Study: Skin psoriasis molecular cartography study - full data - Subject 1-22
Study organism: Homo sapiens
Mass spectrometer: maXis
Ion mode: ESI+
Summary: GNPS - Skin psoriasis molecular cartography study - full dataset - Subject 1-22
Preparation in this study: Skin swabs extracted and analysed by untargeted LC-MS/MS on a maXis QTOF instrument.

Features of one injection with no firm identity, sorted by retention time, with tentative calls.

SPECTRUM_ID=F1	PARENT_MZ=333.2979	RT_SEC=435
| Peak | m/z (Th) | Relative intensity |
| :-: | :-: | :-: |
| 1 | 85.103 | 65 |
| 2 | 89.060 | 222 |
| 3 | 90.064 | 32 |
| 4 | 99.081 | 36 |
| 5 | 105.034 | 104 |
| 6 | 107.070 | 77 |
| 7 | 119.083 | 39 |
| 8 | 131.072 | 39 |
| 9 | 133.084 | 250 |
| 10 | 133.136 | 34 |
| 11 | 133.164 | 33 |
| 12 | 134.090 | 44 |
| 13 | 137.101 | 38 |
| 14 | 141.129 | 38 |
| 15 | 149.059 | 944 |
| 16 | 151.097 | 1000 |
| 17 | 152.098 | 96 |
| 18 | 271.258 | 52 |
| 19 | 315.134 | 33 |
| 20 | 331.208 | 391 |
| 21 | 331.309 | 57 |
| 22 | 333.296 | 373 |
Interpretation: Tentative composition C19H41O4+. A better scan would help confirm this.

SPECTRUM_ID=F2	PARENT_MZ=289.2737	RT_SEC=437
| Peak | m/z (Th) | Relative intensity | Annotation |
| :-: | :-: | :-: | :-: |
| 1 | 85.099 | 61 |  |
| 2 | 89.059 | 72 |  |
| 3 | 107.070 | 1000 | C4H11O3+ (loss of C13H26) |
| 4 | 107.120 | 53 |  |
| 5 | 119.096 | 90 |  |
| 6 | 135.084 | 64 |  |
| 7 | 137.042 | 54 |  |
| 8 | 137.096 | 76 |  |
| 9 | 157.064 | 72 |  |
| 10 | 169.081 | 82 |  |
| 11 | 193.123 | 63 |  |
| 12 | 221.142 | 48 |  |
| 13 | 230.871 | 59 |  |
| 14 | 235.211 | 61 |  |
| 15 | 242.142 | 71 |  |
| 16 | 253.182 | 88 |  |
| 17 | 257.140 | 69 |  |
| 18 | 273.163 | 55 |  |
| 19 | 273.252 | 50 |  |
| 20 | 276.163 | 48 |  |
| 21 | 287.315 | 115 |  |
| 22 | 289.273 | 181 | C17H37O3+ (precursor) |
Interpretation: Tentative composition C17H37O3+.

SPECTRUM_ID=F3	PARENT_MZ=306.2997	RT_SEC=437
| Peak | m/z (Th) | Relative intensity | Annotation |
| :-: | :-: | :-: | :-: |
| 1 | 89.059 | 206 |  |
| 2 | 90.063 | 66 |  |
| 3 | 95.087 | 162 |  |
| 4 | 101.060 | 46 | C5H9O2+ |
| 5 | 107.071 | 501 | C4H11O3+ (loss of C13H29N) |
| 6 | 113.124 | 46 |  |
| 7 | 121.068 | 51 |  |
| 8 | 123.118 | 52 |  |
| 9 | 149.126 | 66 |  |
| 10 | 160.115 | 44 |  |
| 11 | 162.131 | 43 |  |
| 12 | 183.132 | 48 |  |
| 13 | 195.133 | 45 |  |
| 14 | 199.118 | 60 |  |
| 15 | 206.081 | 46 |  |
| 16 | 211.169 | 54 |  |
| 17 | 223.125 | 50 |  |
| 18 | 229.046 | 49 |  |
| 19 | 243.213 | 176 |  |
| 20 | 261.261 | 54 |  |
| 21 | 289.272 | 1000 | C17H37O3+ (loss of NH3) |
| 22 | 290.278 | 252 |  |
Interpretation: Tentative composition C17H40NO3+.

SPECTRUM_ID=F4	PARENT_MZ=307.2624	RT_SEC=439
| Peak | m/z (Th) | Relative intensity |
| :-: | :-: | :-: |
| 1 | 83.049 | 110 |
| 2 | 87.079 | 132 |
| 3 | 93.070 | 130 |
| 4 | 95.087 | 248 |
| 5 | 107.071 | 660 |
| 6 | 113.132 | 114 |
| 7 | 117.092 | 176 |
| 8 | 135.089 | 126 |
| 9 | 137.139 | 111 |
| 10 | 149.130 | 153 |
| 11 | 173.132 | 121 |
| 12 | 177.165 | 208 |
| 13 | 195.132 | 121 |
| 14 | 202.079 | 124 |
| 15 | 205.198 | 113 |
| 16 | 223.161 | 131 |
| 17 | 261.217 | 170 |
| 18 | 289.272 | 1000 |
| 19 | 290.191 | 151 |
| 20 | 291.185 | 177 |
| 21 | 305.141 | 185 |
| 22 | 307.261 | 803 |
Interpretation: Tentative composition C20H35O2+. Some main peaks are unassigned, so the spectrum may be mixed.

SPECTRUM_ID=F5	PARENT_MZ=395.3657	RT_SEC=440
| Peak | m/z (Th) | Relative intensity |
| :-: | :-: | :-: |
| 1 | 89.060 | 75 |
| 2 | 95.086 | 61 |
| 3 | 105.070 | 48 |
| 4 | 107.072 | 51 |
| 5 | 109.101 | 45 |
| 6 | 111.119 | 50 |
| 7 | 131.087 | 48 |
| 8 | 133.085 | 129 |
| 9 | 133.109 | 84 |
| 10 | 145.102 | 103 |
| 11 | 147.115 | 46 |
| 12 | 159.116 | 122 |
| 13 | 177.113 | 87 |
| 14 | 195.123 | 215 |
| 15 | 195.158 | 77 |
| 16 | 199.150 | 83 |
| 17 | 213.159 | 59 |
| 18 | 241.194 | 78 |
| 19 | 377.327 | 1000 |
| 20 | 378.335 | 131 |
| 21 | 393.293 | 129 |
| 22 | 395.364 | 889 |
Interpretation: Tentative composition C29H47+. A better scan would help confirm this. Some main peaks are unassigned, so the spectrum may be mixed.

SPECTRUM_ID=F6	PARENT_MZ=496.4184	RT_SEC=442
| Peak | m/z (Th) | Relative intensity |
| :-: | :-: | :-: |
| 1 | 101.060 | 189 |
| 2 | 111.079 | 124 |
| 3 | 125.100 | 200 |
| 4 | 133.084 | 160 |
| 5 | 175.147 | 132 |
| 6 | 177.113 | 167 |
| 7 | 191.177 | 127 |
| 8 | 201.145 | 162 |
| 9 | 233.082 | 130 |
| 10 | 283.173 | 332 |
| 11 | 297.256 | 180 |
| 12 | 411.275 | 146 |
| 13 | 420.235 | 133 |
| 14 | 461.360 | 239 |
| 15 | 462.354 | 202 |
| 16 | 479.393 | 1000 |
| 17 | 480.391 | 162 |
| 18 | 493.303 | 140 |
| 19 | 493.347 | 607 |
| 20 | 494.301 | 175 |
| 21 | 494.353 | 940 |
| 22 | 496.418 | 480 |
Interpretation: Tentative composition C26H58NO7+. A better scan would help confirm this. Some main peaks are unassigned, so the spectrum may be mixed.

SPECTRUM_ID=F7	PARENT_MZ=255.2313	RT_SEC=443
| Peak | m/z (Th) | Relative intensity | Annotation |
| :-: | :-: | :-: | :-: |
| 1 | 83.088 | 74 |  |
| 2 | 85.101 | 158 | C6H13+ (loss of C10H18O2) |
| 3 | 93.069 | 119 | C7H9+ (loss of C9H22O2) |
| 4 | 95.087 | 205 | C7H11+ (loss of C9H20O2) |
| 5 | 97.062 | 86 |  |
| 6 | 102.090 | 128 |  |
| 7 | 107.087 | 87 |  |
| 8 | 109.100 | 115 | C8H13+ (loss of C8H18O2) |
| 9 | 121.102 | 95 | C9H13+ (loss of C7H18O2) |
| 10 | 135.116 | 240 | C10H15+ (loss of C6H16O2) |
| 11 | 139.112 | 171 | C9H15O+ (loss of C7H16O) |
| 12 | 143.107 | 209 | C8H15O2+ (loss of C8H16) |
| 13 | 157.124 | 110 |  |
| 14 | 163.143 | 85 |  |
| 15 | 167.145 | 139 |  |
| 16 | 185.153 | 118 | C11H21O2+ (loss of C5H10) |
| 17 | 213.224 | 74 |  |
| 18 | 219.210 | 577 | C16H27+ (loss of 2 H2O) |
| 19 | 237.221 | 1000 | C16H29O+ (loss of H2O) |
| 20 | 237.295 | 76 |  |
| 21 | 238.221 | 168 |  |
| 22 | 255.231 | 365 | C16H31O2+ (precursor) |
Interpretation: Likely the lipid FA 16:1 (C16H30O2, [M+H]+).

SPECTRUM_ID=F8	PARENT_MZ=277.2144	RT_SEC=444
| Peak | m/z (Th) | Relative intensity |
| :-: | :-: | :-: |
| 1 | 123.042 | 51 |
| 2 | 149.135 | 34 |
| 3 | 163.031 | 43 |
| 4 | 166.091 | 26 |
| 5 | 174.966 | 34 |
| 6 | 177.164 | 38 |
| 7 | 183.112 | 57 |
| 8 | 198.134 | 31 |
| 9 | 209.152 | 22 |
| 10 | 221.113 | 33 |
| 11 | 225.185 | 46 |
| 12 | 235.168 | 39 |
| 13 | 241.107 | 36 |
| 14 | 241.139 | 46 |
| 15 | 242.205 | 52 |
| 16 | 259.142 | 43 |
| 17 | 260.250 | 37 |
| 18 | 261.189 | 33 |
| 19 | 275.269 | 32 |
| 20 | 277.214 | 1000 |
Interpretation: Composition C16H30NaO2+; not identified further. This ion alone may not settle the call.

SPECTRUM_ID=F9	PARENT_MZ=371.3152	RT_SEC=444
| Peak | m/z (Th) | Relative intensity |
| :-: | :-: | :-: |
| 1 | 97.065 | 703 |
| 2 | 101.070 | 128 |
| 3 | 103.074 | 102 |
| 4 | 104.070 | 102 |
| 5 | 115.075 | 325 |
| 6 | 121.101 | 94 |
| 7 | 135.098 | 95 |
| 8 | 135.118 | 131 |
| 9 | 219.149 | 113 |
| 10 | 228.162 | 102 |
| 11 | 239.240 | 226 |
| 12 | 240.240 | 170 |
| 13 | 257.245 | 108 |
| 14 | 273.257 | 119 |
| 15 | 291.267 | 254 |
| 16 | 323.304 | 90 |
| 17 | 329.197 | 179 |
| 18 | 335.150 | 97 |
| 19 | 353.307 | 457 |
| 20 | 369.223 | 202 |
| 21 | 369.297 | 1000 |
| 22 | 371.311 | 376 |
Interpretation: Composition C22H43O4+; not identified further.

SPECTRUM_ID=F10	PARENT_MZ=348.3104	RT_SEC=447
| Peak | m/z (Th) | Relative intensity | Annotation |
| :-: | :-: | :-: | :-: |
| 1 | 93.051 | 27 |  |
| 2 | 95.085 | 27 |  |
| 3 | 97.099 | 48 |  |
| 4 | 99.078 | 24 |  |
| 5 | 111.119 | 30 |  |
| 6 | 124.126 | 26 |  |
| 7 | 125.132 | 82 | C9H17+ |
| 8 | 152.154 | 32 |  |
| 9 | 175.147 | 30 |  |
| 10 | 177.134 | 29 |  |
| 11 | 190.180 | 35 |  |
| 12 | 239.238 | 330 | C16H31O+ (loss of C3H11NO3) |
| 13 | 240.239 | 43 |  |
| 14 | 295.162 | 24 |  |
| 15 | 307.256 | 25 |  |
| 16 | 313.272 | 1000 | C19H37O3+ (loss of H2O + NH3) |
| 17 | 314.275 | 177 |  |
| 18 | 331.285 | 339 | C19H39O4+ (loss of NH3) |
| 19 | 332.217 | 26 |  |
| 20 | 332.286 | 95 |  |
| 21 | 333.298 | 107 |  |
| 22 | 346.265 | 26 |  |
Interpretation: Likely the lipid MG 16:0 (C19H38O4, [M+NH4]+).

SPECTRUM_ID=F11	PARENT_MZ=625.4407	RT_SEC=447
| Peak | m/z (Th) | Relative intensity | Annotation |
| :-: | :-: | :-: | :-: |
| 1 | 95.085 | 126 | C7H11+ |
| 2 | 123.116 | 128 | C9H15+ |
| 3 | 133.084 | 120 |  |
| 4 | 137.133 | 140 | C10H17+ |
| 5 | 175.149 | 109 | C13H19+ |
| 6 | 183.103 | 108 |  |
| 7 | 215.142 | 162 | C15H19O+ |
| 8 | 227.179 | 106 | C17H23+ |
| 9 | 229.158 | 268 | C16H21O+ |
| 10 | 241.160 | 128 | C17H21O+ |
| 11 | 255.174 | 131 | C18H23O+ |
| 12 | 409.346 | 125 | C29H45O+ |
| 13 | 419.332 | 485 | C30H43O+ |
| 14 | 420.336 | 188 |  |
| 15 | 435.330 | 130 |  |
| 16 | 437.342 | 1000 | C30H45O2+ (loss of C9H16O4) |
| 17 | 438.341 | 334 |  |
| 18 | 607.434 | 293 | C39H59O5+ (loss of H2O) |
| 19 | 609.420 | 122 |  |
| 20 | 623.371 | 130 |  |
| 21 | 623.413 | 400 |  |
| 22 | 625.449 | 980 | C39H61O6+ (precursor) |
Interpretation: Tentative composition C39H61O6+. A better scan would help confirm this.
Possible structures for C39H60O6 [M+H]+ (probability): CCCC(=O)OC1CCC2(C)C(CCC3(C)C2CC=C2C4CC(C)(C)CC(OC(=O)C=C(C)C)C4(C(=O)O)CCC23C)C1(C)C (0.13) | CC=C(C)C(=O)OC1CC(C)(C)CC2C3=CCC4C5(C)CCC(OC(=O)CCC)C(C)(C)C5CCC4(C)C3(C)CCC12C(=O)O (0.12) | CC(C)=CC(=O)OC1CC(C)(C)CC2C3=CCC4C5(C)CCC(OC(=O)C(C)C)C(C)(C)C5CCC4(C)C3(C)CCC12C(=O)O (0.08) | CC=C(C)C(=O)OC1CC(C)(C)CC2C3=CCC4C5(C)CCC(OC(=O)C(C)C)C(C)(C)C5CCC4(C)C3(C)CCC12C(=O)O (0.07) | none of these (0.60)

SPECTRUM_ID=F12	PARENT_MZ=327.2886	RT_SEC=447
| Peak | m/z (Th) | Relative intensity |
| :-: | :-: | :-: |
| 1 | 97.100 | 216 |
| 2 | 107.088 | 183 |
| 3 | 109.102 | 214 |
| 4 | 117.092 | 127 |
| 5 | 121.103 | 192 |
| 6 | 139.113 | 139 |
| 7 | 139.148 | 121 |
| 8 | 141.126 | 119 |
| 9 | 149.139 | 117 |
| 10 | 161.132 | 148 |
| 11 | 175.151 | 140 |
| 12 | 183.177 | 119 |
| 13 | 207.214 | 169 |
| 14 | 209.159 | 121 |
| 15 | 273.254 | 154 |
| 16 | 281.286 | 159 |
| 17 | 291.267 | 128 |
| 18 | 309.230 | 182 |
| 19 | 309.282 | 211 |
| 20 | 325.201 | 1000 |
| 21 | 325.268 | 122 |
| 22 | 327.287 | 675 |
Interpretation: Tentative composition C20H39O3+. Some main peaks are unassigned, so the spectrum may be mixed.

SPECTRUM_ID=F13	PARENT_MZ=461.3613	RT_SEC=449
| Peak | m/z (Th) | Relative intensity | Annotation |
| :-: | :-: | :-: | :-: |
| 1 | 153.091 | 260 | C9H13O2+ |
| 2 | 154.096 | 96 |  |
| 3 | 187.148 | 120 | C14H19+ |
| 4 | 211.146 | 145 |  |
| 5 | 225.128 | 140 | C16H17O+ |
| 6 | 225.170 | 93 |  |
| 7 | 227.179 | 195 | C17H23+ |
| 8 | 243.141 | 95 |  |
| 9 | 257.151 | 114 |  |
| 10 | 271.170 | 179 |  |
| 11 | 286.199 | 105 |  |
| 12 | 379.335 | 194 | C28H43+ (loss of CH6O4) |
| 13 | 381.351 | 235 | C28H45+ (loss of CH4O4) |
| 14 | 397.343 | 185 | C28H45O+ (loss of CH2O2 + H2O) |
| 15 | 423.353 | 95 |  |
| 16 | 425.340 | 1000 | C29H45O2+ (loss of 2 H2O) |
| 17 | 426.344 | 402 |  |
| 18 | 441.339 | 140 |  |
| 19 | 443.348 | 278 |  |
| 20 | 443.391 | 114 |  |
| 21 | 459.351 | 388 |  |
| 22 | 459.423 | 95 |  |
Interpretation: Ion C29H49O4+, likely [M+H]+ of C29H48O4; structure open.

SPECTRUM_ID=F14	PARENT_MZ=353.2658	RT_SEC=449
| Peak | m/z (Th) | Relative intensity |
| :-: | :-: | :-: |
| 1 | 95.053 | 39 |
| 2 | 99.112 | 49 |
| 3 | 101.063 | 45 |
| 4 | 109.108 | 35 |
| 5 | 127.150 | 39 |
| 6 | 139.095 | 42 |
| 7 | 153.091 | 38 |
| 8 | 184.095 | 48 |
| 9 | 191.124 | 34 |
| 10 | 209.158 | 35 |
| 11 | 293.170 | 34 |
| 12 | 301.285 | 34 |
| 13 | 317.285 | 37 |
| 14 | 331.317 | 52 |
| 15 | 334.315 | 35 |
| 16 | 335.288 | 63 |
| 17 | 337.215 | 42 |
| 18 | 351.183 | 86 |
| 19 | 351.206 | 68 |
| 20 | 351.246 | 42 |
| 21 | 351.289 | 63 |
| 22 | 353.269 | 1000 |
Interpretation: Composition C19H38NaO4+; not identified further. This ion alone may not settle the call.

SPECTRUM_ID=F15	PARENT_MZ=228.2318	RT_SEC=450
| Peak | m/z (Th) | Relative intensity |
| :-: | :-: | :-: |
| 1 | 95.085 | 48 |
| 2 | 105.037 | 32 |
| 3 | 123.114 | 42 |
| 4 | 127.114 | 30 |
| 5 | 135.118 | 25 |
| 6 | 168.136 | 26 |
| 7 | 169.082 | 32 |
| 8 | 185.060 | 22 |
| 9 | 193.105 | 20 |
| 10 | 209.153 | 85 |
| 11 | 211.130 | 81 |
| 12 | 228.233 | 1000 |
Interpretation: Tentative composition C14H30NO+.
